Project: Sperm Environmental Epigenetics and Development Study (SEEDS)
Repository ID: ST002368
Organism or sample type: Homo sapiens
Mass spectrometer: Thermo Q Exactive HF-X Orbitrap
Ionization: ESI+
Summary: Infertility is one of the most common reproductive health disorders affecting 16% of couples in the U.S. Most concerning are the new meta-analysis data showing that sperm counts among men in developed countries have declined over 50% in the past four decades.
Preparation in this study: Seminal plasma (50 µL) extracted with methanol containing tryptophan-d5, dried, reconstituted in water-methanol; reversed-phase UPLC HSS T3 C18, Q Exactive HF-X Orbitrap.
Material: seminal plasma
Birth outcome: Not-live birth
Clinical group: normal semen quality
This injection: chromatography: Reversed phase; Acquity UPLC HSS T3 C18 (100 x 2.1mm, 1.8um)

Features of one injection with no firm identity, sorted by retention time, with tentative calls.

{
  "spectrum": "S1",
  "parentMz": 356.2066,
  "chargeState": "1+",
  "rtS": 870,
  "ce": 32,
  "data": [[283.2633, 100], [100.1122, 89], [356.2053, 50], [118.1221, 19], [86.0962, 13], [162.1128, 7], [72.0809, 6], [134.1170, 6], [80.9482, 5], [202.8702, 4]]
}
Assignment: Small ions: 162.1128 C7H16NO3+, 100.1122 C6H14N+, 86.0962 C5H12N+, 72.0809 C4H10N+. The spectrum may be mixed.

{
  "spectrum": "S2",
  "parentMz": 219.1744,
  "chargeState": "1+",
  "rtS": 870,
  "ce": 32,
  "data": [[219.1745, 100, "C15H23O+ (precursor)"], [203.1431, 17, "C14H19O+ loss of CH4"], [161.0107, 3], [173.0111, 2], [205.0113, 2], [158.9954, 1], [142.9990, 1], [121.1020, 1, "C9H13+ loss of C6H10O"], [133.1012, 1, "C10H13+ loss of C5H10O"], [161.1322, 1, "C12H17+ loss of C3H6O"], [119.0853, 1, "C9H11+ loss of C6H12O"], [116.9851, 1], [191.0597, 1]]
}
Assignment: Ion C15H23O+, likely [M+H]+ of C15H22O; structure open. (p = 0.85)

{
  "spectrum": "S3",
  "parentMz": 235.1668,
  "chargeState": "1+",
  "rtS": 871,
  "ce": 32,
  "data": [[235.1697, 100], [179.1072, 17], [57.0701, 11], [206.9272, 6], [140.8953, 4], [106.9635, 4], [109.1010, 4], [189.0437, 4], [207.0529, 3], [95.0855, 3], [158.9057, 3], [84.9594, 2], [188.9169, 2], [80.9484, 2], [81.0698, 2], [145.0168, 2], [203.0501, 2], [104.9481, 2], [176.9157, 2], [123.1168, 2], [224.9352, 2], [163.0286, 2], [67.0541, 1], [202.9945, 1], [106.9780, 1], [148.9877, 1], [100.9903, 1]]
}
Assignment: The ion is C15H23O2+. The spectrum may be mixed.

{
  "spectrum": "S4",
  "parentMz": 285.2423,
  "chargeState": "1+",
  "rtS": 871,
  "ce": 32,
  "data": [[271.2270, 100, "C16H31O3+ loss of CH2"], [95.0853, 50, "C7H11+ loss of C10H22O3"], [84.9598, 43], [109.1011, 34, "C8H13+ loss of C9H20O3"], [81.0697, 34, "C6H9+"], [97.1011, 29, "C7H13+ loss of C10H20O3"], [123.1165, 27, "C9H15+ loss of C8H18O3"], [69.0699, 27, "C5H9+"], [111.1168, 24, "C8H15+ loss of C9H18O3"], [83.0854, 23, "C6H11+"], [217.1961, 22, "C16H25+ loss of CH8O3"], [256.8811, 21], [238.8707, 20], [135.1160, 19, "C10H15+ loss of C7H18O3"], [235.2046, 19], [121.1011, 17, "C9H13+ loss of C8H20O3"], [207.2105, 17, "C15H27+ loss of C2H6O3"], [57.0700, 15, "C4H9+"], [225.2201, 14], [67.0544, 14, "C5H7+"], [71.0493, 14, "C4H7O+"], [258.8739, 13], [253.2162, 13, "C16H29O2+ loss of CH4O"], [161.1335, 11], [85.0647, 11, "C5H9O+"], [257.8788, 11], [271.8904, 10], [173.0423, 10]]
}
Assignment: Ion C17H33O3+, likely [M+H]+ of C17H32O3; structure open. (p = 0.88).
Structure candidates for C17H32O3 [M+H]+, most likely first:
  methyl 12-oxohexadecanoate, CCCCC(=O)CCCCCCCCCCC(=O)OC, p=10%
  methyl 11-oxohexadecanoate, CCCCCC(=O)CCCCCCCCCC(=O)OC, p=3%
  something else, p=87%

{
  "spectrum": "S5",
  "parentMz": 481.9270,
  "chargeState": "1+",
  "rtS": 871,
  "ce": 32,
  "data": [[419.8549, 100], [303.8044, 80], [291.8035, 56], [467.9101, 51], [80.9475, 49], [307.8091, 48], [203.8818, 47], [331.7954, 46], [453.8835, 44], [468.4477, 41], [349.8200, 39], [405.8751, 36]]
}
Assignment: Reads as inorganic or metal-containing ion. This scan alone may not settle the call. (p = 0.78)

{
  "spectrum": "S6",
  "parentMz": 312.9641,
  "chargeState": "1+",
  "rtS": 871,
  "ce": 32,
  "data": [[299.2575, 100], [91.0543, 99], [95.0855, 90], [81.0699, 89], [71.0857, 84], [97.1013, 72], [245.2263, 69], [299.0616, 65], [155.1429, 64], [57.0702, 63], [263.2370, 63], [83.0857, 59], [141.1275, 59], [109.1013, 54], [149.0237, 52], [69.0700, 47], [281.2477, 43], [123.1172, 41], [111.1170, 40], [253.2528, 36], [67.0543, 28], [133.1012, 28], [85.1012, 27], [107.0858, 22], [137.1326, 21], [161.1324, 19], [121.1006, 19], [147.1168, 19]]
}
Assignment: Small ions: 111.1170 C8H15+, 109.1013 C8H13+, 107.0858 C8H11+, 97.1013 C7H13+, 95.0855 C7H11+, 91.0543 C7H7+, 85.1012 C6H13+, 83.0857 C6H11+, 81.0699 C6H9+, 71.0857 C5H11+, 69.0700 C5H9+, 67.0543 C5H7+, 57.0702 C4H9+. The spectrum may be mixed.

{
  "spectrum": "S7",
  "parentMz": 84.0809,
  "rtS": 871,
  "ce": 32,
  "data": [[84.0811, 100, "C5H10N+ (precursor)"], [56.0498, 42, "C3H6N+ loss of C2H4"], [71.9520, 25], [56.9651, 9], [55.0543, 5, "C4H7+ loss of CH3N"], [69.0582, 2]]
}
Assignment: Ion formula probably C5H10N+. The call may need more than this one scan. (p = 0.83) The spectrum may be mixed.

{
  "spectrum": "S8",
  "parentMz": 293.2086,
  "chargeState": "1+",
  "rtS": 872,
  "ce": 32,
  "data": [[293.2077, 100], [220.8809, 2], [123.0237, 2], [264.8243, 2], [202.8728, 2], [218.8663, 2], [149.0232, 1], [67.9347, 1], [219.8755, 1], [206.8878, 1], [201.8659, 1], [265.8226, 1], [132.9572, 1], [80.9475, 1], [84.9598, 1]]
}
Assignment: Reads as inorganic or metal-containing ion. (p = 0.80)

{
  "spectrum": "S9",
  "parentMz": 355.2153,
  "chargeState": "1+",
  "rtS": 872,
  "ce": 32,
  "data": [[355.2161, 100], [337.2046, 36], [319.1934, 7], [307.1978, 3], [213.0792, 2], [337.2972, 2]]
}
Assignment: Losses from the precursor: H2O to 337.2046, 2 H2O to 319.1934.

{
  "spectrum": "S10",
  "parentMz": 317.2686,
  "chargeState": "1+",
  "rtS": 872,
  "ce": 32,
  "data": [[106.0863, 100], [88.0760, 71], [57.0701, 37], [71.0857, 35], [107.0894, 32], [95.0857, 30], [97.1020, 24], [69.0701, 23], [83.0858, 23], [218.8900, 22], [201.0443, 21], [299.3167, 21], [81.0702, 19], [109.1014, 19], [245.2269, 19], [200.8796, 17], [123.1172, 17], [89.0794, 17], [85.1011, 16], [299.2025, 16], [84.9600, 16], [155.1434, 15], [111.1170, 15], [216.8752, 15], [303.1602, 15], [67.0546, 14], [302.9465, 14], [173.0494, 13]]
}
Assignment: Ion C18H37O4+, likely [M+H]+ of C18H36O4; structure open.

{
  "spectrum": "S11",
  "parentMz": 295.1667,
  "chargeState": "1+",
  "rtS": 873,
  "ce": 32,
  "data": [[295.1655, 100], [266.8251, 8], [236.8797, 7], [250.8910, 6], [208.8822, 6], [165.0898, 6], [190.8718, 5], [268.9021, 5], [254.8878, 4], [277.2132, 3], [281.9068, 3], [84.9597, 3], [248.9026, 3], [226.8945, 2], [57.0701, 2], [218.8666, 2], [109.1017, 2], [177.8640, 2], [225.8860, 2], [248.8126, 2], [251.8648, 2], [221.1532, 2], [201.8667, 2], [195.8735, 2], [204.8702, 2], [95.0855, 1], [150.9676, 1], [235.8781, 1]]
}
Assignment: The ion is C18H24NaO2+. This ion alone may not settle the call.

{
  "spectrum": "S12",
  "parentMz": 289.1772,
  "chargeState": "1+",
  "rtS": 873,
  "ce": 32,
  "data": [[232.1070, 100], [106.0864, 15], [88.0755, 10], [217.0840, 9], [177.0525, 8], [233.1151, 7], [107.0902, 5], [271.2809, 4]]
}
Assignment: Small ions: 106.0864 C4H12NO2+, 88.0755 C4H10NO+. The spectrum may be mixed.

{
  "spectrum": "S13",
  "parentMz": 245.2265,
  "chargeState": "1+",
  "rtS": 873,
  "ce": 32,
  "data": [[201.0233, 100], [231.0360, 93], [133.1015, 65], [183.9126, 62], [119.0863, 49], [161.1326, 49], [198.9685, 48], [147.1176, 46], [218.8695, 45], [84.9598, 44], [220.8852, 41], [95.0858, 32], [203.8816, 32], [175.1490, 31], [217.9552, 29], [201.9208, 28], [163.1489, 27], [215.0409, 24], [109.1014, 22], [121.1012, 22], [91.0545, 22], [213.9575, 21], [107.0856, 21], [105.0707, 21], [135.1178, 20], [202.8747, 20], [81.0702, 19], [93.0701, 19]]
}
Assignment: Small ions: 161.1326 C12H17+, 133.1015 C10H13+, 121.1012 C9H13+, 109.1014 C8H13+, 107.0856 C8H11+, 95.0858 C7H11+, 93.0701 C7H9+, 91.0545 C7H7+, 81.0702 C6H9+. The spectrum may be mixed.

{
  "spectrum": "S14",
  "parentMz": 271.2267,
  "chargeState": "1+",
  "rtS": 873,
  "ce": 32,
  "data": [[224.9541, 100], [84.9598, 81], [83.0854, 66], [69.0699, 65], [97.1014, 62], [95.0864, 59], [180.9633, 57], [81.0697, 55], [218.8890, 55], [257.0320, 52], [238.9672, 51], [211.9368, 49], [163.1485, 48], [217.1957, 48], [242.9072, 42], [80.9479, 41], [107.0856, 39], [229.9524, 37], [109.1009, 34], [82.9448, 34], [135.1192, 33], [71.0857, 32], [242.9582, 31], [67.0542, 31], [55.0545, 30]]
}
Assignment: Ion formula probably C16H31O3+. This scan alone may not settle the call.

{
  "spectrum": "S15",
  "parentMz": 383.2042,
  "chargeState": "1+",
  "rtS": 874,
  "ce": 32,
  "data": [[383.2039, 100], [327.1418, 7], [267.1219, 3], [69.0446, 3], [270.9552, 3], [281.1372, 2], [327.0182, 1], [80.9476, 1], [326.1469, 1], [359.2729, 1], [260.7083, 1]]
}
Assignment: The ion is C18H32NaO7+. This scan alone may not settle the call.

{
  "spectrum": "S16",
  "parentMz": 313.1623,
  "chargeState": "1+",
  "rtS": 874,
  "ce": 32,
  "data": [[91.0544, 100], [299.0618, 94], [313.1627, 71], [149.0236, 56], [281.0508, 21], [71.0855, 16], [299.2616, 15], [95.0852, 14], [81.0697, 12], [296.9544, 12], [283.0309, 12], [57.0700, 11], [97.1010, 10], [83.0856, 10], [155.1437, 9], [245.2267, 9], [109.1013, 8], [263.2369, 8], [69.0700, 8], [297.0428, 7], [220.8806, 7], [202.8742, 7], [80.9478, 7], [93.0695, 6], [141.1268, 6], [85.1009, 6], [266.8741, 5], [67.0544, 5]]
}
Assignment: Small ions: 155.1437 C10H19O+, 109.1013 C8H13+, 97.1010 C7H13+, 95.0852 C7H11+, 93.0695 C7H9+, 91.0544 C7H7+, 85.1009 C6H13+, 83.0856 C6H11+, 81.0697 C6H9+, 71.0855 C5H11+, 69.0700 C5H9+, 67.0544 C5H7+, 57.0700 C4H9+. The spectrum may be mixed.

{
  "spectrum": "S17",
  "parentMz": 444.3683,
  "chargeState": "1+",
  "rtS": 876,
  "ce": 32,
  "data": [[444.3704, 100, "C25H50NO5+ (precursor)"], [85.0284, 68, "C4H5O2+"], [80.9475, 27], [145.0492, 12, "C6H9O4+"]]
}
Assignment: The ion is C25H50NO5+. This scan alone may not settle the call. (p = 0.98)

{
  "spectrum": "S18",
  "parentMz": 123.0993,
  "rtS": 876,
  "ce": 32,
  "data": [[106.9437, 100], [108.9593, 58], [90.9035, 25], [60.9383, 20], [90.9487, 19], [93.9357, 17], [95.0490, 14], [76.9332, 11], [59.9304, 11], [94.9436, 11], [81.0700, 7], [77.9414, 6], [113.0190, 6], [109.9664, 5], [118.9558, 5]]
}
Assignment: No confident match or formula. The spectrum may be mixed.

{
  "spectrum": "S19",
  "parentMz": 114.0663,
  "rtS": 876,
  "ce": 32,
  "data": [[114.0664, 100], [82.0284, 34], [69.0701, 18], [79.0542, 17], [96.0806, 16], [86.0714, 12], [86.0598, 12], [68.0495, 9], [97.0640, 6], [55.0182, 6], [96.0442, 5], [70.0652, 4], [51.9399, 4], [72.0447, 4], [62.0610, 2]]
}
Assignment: The ion is C4H8N3O+. The spectrum may be mixed.
